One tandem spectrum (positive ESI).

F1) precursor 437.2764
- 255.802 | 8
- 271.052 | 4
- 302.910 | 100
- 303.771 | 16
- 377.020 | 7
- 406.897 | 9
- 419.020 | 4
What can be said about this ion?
Tentative composition C22H37N4O5+. Much of the strong signal is not assigned to this ion. RT 7.8 min.

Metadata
Source: Fungi
Mass spectrometer: amaZon X
Preparation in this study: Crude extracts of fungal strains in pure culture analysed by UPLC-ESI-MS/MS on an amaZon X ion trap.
Method: UPLC-ESI-MS/MS, amaZon X
Material: crude extract of pure fungal culture
Setting: root endosphere isolate
Project: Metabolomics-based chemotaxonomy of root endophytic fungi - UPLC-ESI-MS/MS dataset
